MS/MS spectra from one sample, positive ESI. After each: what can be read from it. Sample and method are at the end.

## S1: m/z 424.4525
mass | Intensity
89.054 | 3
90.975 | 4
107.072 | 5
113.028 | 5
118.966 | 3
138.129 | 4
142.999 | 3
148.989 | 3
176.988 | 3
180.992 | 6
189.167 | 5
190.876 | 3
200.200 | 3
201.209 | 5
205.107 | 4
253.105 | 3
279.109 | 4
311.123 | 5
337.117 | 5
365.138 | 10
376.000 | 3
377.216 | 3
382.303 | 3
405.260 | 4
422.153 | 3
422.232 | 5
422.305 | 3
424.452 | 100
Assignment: Tentative composition C28H58NO+. A better scan would help confirm this. Observed at 9.9 min.

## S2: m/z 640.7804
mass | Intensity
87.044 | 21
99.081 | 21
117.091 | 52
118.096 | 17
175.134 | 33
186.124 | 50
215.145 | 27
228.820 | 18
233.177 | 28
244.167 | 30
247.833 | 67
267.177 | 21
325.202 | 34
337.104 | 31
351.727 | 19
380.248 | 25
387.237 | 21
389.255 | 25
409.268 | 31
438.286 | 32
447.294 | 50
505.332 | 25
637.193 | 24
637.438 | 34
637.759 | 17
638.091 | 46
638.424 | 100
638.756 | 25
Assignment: Low-mass fragments fit 99.081 C6H11O+, 87.044 C4H7O2+. Observed at 9.7 min.

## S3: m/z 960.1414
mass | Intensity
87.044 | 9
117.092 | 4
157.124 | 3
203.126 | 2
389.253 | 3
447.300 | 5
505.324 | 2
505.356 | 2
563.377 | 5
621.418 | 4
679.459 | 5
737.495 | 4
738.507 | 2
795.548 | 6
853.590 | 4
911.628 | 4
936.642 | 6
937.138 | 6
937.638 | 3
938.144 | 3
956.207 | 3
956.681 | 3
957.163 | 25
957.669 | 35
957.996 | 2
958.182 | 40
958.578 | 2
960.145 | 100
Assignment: Low-mass fragments fit 117.092 C6H13O2+, 87.044 C4H7O2+. Observed at 9.9 min.

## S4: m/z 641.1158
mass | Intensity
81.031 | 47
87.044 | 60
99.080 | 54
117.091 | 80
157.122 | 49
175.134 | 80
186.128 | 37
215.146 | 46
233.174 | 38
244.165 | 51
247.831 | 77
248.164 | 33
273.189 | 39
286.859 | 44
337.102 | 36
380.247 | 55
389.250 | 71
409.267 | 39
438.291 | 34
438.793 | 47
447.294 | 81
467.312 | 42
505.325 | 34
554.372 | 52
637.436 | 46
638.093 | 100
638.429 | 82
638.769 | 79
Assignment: Tentative composition C30H25O16+. A better scan would help confirm this. Some main peaks are unassigned, so the spectrum may be mixed. Observed at 9.7 min.

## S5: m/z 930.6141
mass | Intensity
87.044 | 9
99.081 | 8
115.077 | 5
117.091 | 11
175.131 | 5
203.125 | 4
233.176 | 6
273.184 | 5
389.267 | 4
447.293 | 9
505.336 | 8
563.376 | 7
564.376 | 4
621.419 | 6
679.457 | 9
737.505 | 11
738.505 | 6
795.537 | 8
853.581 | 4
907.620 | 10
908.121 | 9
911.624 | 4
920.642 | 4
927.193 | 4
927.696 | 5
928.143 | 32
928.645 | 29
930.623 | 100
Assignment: Low-mass fragments fit 117.091 C6H13O2+, 87.044 C4H7O2+. Observed at 9.6 min.

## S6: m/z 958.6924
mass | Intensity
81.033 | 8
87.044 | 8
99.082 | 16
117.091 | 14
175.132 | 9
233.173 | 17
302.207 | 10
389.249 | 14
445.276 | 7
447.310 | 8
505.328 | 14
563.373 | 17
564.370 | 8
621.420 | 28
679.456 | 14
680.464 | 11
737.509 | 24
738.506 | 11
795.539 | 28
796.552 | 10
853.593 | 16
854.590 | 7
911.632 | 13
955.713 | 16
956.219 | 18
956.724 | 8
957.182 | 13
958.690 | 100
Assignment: Low-mass fragments fit 117.091 C6H13O2+, 87.044 C4H7O2+. Observed at 9.7 min.

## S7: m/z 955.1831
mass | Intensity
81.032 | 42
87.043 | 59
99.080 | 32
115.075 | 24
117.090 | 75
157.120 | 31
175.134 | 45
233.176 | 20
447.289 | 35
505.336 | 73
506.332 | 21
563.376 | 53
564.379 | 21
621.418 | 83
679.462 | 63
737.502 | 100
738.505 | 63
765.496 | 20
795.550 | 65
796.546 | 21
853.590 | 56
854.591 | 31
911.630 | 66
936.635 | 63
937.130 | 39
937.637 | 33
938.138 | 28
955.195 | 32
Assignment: Low-mass fragments fit 99.080 C6H11O+, 87.043 C4H7O2+. Observed at 9.8 min.

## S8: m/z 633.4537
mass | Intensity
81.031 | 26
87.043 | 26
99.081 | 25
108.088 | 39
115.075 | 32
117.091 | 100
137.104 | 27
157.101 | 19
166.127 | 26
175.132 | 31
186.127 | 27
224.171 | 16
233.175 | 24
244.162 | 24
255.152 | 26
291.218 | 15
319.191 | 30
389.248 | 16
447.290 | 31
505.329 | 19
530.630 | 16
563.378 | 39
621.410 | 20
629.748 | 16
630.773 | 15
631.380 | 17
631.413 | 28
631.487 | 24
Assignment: Low-mass fragments fit 157.101 C12H13+, 117.091 C6H13O2+, 99.081 C6H11O+, 87.043 C4H7O2+. Observed at 9.7 min.

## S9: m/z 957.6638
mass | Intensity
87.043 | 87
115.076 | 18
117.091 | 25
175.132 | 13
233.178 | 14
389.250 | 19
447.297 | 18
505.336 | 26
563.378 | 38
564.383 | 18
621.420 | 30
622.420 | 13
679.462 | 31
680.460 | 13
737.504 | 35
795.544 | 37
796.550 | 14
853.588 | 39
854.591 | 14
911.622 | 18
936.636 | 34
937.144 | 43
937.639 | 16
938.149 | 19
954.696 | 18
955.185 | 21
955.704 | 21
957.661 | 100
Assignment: Mass differences fit C2H6O to 911.622. Low-mass fragments fit 117.091 C6H13O2+, 115.076 C6H11O2+. Observed at 9.8 min.

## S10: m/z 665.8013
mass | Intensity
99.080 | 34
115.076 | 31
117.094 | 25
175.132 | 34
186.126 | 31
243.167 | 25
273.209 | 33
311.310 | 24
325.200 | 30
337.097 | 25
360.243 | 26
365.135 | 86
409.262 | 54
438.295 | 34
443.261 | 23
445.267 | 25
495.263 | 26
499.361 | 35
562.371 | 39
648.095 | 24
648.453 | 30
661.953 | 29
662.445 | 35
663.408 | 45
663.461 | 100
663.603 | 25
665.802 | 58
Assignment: Reads as inorganic or metal-containing ion. A better scan would help confirm this. Observed at 9.9 min.

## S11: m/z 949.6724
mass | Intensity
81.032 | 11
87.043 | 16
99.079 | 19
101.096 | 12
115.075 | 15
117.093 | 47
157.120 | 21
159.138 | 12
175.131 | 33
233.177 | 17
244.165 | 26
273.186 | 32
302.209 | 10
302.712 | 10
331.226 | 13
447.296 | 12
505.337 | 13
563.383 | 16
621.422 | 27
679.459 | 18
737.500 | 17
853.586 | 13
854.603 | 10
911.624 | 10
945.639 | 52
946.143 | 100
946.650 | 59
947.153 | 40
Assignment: Low-mass fragments fit 159.138 C9H19O2+, 87.043 C4H7O2+. Observed at 9.7 min.

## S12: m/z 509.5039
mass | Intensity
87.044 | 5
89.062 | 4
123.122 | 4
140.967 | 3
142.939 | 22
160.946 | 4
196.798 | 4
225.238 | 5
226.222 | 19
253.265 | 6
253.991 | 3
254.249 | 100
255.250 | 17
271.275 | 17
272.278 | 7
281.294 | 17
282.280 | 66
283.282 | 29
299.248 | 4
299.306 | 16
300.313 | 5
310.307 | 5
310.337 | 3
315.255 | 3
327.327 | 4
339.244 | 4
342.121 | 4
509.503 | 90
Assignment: [M+H]+ of C32H64N2O2; a weak lead is N-[2-(tetradecanoylamino)ethyl]hexadecanamide, CCCCCCCCCCCCCCCC(=O)NCCNC(=O)CCCCCCCCCCCCC or something close to it. A better scan would help confirm this. Observed at 9.7 min.
Assigned peaks: 509.503 precursor; 327.327 C21H43O2+ (C11H22N2 lost); 299.306 C18H39N2O+; 282.280 C18H36NO+; 271.275 C16H35N2O+; 254.249 C16H32NO+; 87.044 C4H7O2+
Structure candidates for C32H64N2O2 [M+H]+, most likely first: N-[2-(tetradecanoylamino)ethyl]hexadecanamide, CCCCCCCCCCCCCCCC(=O)NCCNC(=O)CCCCCCCCCCCCC 0.62; other 0.38

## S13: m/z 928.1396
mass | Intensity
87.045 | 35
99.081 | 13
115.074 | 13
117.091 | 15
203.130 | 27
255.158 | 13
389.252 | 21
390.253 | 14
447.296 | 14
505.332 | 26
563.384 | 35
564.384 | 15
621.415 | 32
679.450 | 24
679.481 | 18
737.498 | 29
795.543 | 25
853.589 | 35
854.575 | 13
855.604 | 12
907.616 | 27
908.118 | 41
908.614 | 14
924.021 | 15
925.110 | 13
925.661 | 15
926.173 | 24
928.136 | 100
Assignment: Low-mass fragments fit 117.091 C6H13O2+, 87.045 C4H7O2+. Observed at 9.6 min.

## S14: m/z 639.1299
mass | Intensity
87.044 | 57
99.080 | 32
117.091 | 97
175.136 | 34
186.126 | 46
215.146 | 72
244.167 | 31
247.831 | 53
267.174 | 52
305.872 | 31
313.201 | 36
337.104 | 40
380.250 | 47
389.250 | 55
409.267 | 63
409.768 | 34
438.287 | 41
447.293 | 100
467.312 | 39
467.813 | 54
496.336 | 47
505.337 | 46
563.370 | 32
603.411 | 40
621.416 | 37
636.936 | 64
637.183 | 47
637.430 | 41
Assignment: Low-mass fragments fit 117.091 C6H13O2+, 87.044 C4H7O2+. Observed at 9.8 min.

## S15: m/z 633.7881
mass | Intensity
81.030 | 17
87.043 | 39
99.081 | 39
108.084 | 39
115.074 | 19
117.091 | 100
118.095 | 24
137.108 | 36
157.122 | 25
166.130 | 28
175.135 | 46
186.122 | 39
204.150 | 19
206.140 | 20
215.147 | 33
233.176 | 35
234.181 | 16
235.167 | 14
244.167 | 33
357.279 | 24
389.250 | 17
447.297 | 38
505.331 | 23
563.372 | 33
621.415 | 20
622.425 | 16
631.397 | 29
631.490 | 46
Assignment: Low-mass fragments fit 157.122 C9H17O2+, 117.091 C6H13O2+, 99.081 C6H11O+. Observed at 9.8 min.

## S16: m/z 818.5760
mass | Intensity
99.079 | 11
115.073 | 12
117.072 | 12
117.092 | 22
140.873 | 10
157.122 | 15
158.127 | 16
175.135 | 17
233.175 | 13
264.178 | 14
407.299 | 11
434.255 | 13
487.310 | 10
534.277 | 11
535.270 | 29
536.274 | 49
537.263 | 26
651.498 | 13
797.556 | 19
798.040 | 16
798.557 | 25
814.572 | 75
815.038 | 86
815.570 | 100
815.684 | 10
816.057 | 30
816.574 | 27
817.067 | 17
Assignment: Low-mass fragments fit 157.122 C9H17O2+, 117.092 C6H13O2+. Observed at 9.6 min.

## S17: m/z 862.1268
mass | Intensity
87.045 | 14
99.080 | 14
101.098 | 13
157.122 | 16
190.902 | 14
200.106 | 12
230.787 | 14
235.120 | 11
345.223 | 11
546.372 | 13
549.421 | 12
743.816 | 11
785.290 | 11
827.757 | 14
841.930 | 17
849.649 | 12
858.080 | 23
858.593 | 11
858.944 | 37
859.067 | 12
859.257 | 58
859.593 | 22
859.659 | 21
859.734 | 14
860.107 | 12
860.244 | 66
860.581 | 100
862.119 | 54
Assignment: Low-mass fragments fit 157.122 C9H17O2+, 87.045 C4H7O2+. Observed at 9.8 min.

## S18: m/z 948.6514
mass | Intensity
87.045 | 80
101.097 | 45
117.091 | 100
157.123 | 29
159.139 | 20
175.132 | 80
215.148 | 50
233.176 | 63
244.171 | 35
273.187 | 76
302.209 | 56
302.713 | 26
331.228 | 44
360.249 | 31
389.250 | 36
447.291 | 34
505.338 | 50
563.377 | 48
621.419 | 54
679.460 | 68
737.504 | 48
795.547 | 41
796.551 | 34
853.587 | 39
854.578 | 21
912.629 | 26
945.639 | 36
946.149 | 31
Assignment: Mass differences fit 2 H2O to 912.629. Low-mass fragments fit 117.091 C6H13O2+, 101.097 C6H13O+, 87.045 C4H7O2+. Observed at 9.8 min.

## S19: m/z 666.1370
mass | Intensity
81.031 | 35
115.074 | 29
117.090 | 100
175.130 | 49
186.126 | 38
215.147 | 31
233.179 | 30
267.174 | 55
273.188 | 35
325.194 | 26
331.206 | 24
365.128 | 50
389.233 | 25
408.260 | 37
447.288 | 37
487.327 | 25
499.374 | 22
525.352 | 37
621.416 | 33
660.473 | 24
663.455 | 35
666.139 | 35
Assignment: Reads as inorganic or metal-containing ion. A better scan would help confirm this. Observed at 9.9 min.

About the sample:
Organism or sample type: Homo sapiens
MS platform: maXis
Material: feces
Project: Danone fermentation study
Tags: fecal, fermentation, fermented foods
